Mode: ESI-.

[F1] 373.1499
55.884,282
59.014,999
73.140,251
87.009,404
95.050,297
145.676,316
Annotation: The ion is C17H25O9-. The spectrum may be mixed. Retention time: 24 s. CE 30.
Peaks:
- 95.050 C6H7O-
- 87.009 C3H3O3-
- 59.014 C2H3O2-

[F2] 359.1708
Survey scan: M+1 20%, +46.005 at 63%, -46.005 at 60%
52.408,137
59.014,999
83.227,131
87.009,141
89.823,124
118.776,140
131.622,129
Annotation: The ion is C17H27O8-. Retention time: 20 s. CE 30.
Peaks:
- 87.009 C3H3O3-
- 59.014 C2H3O2-

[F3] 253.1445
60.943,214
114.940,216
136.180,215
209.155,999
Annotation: C14H21O4-; most likely C14H22O4 as [M-H]-. No structure assigned. The spectrum may be mixed. Retention time: 22 s. CE 30.
Peaks:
- 209.155 C13H21O2- loss of CO2
Candidates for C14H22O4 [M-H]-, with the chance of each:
- 26% C=C1C(=O)OC(CCCCCCCC)C1C(=O)O
- 3% 4-methyl-2-octyl-5-oxo-2H-furan-3-carboxylic acid, CCCCCCCCC1OC(=O)C(C)=C1C(=O)O
- 71% not listed

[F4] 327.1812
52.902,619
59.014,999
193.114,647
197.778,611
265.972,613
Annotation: Tentative composition C17H27O6-. This scan alone may not settle the call. The spectrum may be mixed. Retention time: 23 s. CE 30.

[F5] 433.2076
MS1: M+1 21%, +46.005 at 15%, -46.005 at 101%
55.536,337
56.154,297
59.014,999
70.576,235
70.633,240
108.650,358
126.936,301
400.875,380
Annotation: Tentative composition C20H33O10-. Some main peaks are unassigned, so the spectrum may be mixed. Retention time: 21 s. CE 30.

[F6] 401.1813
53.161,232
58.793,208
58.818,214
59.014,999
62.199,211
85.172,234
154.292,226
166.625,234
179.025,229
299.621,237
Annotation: Tentative composition C19H29O9-. This scan alone may not settle the call. Some main peaks are unassigned, so the spectrum may be mixed. The spectrum may be mixed. Retention time: 23 s. CE 30.

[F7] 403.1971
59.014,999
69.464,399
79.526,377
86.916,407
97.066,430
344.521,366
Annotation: The ion is C19H31O9-. This scan alone may not settle the call. Some main peaks are unassigned, so the spectrum may be mixed. The spectrum may be mixed. Retention time: 21 s. CE 30.

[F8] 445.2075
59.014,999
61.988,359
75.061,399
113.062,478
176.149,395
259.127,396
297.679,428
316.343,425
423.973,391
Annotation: Tentative composition C21H33O10-. This scan alone may not settle the call. Some main peaks are unassigned, so the spectrum may be mixed. The spectrum may be mixed. Retention time: 22 s. CE 30.

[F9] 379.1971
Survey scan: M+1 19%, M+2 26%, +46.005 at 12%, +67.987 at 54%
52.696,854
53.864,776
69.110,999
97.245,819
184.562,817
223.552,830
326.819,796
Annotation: Tentative composition C17H31O9-. This scan alone may not settle the call. Some main peaks are unassigned, so the spectrum may be mixed. Retention time: 20 s. CE 30.

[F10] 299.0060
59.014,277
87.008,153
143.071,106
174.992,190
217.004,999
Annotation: Unassigned. The spectrum may be mixed. Retention time: 23 s. CE 30.

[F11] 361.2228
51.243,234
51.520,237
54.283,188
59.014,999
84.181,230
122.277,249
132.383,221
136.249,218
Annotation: The ion is C18H33O7-. This scan alone may not settle the call. Some main peaks are unassigned, so the spectrum may be mixed. The spectrum may be mixed. Retention time: 19 s. CE 30.

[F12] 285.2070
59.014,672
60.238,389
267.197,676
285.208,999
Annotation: The ion is C16H29O4-. The spectrum may be mixed. Retention time: 23 s. CE 30.
Peaks:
- 285.208 C16H29O4- precursor
- 267.197 C16H27O3- loss of H2O
- 59.014 C2H3O2-

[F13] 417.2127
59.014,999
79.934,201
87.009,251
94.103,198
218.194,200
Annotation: Tentative composition C20H33O9-. The spectrum may be mixed. Retention time: 22 s. CE 30.
Peaks:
- 87.009 C3H3O3-
- 59.014 C2H3O2-

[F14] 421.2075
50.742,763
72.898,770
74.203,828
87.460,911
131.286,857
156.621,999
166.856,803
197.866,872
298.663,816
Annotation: Tentative composition C19H33O10-. This scan alone may not settle the call. Some main peaks are unassigned, so the spectrum may be mixed. The spectrum may be mixed. Retention time: 23 s. CE 30.

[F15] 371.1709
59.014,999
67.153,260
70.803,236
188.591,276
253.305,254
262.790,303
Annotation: Tentative composition C18H27O8-. Some main peaks are unassigned, so the spectrum may be mixed. The spectrum may be mixed. Retention time: 21 s. CE 30.

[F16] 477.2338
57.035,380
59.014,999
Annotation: Tentative composition C22H37O11-. This scan alone may not settle the call. The spectrum may be mixed. Retention time: 21 s. CE 30.
Peaks:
- 59.014 C2H3O2-
- 57.035 C3H5O-

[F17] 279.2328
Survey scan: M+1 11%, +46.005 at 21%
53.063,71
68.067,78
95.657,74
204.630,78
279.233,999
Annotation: The ion is C18H31O2-. This scan alone may not settle the call. Retention time: 19 s. CE 30.

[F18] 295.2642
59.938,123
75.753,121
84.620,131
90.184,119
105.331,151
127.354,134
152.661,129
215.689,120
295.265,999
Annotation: Tentative composition C19H35O2-. This scan alone may not settle the call. The spectrum may be mixed. Retention time: 21 s. CE 30.

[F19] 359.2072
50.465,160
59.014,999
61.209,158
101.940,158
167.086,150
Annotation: Tentative composition C18H31O7-. The spectrum may be mixed. Retention time: 22 s. CE 30.
Peaks:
- 167.086 C13H11-
- 59.014 C2H3O2-

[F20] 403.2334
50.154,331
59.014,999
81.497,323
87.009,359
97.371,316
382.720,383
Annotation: The ion is C20H35O8-. The spectrum may be mixed. Retention time: 22 s. CE 30.
Peaks:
- 87.009 C3H3O3-
- 59.014 C2H3O2-

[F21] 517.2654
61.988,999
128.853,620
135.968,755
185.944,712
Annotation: Tentative composition C25H41O11-. Another ion of the same compound would help confirm this. Some main peaks are unassigned, so the spectrum may be mixed. The spectrum may be mixed. Retention time: 19 s. CE 30.

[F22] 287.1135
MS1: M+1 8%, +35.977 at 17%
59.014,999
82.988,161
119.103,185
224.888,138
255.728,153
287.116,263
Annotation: The ion is C13H19O7-. This scan alone may not settle the call. Retention time: 20 s. CE 30.
Peaks:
- 287.116 C13H19O7- precursor
- 59.014 C2H3O2-

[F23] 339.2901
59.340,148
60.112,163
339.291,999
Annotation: Tentative composition C21H39O3-. This scan alone may not settle the call. The spectrum may be mixed. Retention time: 23 s. CE 30.

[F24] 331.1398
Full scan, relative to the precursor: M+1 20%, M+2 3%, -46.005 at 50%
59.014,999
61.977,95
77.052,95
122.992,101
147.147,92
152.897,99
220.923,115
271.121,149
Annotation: The ion is C15H23O8-. This scan alone may not settle the call. Retention time: 18 s. CE 30.
Peaks:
- 59.014 C2H3O2-

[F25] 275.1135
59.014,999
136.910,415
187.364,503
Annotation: The ion is C12H19O7-. This scan alone may not settle the call. The spectrum may be mixed. Retention time: 23 s. CE 30.
Peaks:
- 59.014 C2H3O2-

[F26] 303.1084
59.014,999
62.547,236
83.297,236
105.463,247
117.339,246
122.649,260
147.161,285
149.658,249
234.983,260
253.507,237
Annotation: Tentative composition C13H19O8-. This scan alone may not settle the call. Some main peaks are unassigned, so the spectrum may be mixed. The spectrum may be mixed. Retention time: 19 s. CE 30.

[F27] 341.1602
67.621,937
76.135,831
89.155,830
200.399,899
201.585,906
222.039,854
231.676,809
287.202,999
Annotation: Tentative composition C17H25O7-. This scan alone may not settle the call. Some main peaks are unassigned, so the spectrum may be mixed. The spectrum may be mixed. Retention time: 22 s. CE 30.

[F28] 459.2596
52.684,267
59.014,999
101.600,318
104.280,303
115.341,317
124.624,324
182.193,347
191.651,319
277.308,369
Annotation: Tentative composition C23H39O9-. This scan alone may not settle the call. Some main peaks are unassigned, so the spectrum may be mixed. The spectrum may be mixed. Retention time: 19 s. CE 30.

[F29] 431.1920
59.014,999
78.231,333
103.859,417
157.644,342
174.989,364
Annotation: Tentative composition C20H31O10-. The spectrum may be mixed. Retention time: 19 s. CE 30.
Peaks:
- 174.989 C5H3O7-
- 59.014 C2H3O2-

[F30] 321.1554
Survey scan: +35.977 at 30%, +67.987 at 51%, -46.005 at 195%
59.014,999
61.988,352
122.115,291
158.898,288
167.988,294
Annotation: Tentative composition C14H25O8-. This scan alone may not settle the call. Some main peaks are unassigned, so the spectrum may be mixed. Retention time: 18 s. CE 30.

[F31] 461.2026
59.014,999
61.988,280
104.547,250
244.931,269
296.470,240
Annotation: Tentative composition C21H33O11-. This scan alone may not settle the call. Some main peaks are unassigned, so the spectrum may be mixed. The spectrum may be mixed. Retention time: 19 s. CE 30.

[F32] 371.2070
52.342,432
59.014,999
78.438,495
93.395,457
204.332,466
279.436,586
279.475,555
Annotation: Tentative composition C19H31O7-. This scan alone may not settle the call. Some main peaks are unassigned, so the spectrum may be mixed. The spectrum may be mixed. Retention time: 19 s. CE 30.

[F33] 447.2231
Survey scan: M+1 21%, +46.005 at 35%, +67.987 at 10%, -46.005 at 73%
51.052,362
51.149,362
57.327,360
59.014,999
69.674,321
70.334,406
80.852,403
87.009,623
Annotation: The ion is C21H35O10-. Some main peaks are unassigned, so the spectrum may be mixed. Retention time: 22 s. CE 30.

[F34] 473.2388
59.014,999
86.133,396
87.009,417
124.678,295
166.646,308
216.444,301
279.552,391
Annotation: Tentative composition C23H37O10-. Another ion of the same compound would help confirm this. The spectrum may be mixed. Retention time: 24 s. CE 30.

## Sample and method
Sample origin: Caenorhabditis elegans
Instrument: Thermo Orbitrap ID-X Tribrid
Run details: material: whole worms (day 1 adults); medium: NGM plates with OP50, 51 mM NaCl; time: day 1 adult; method: negative mode lipidomics, C18; genotype: wild type; chromatography: Reversed phase; Thermo Accucore Vanquish C18+ UHPLC (100 x 2.1mm, 1.5um)
Title: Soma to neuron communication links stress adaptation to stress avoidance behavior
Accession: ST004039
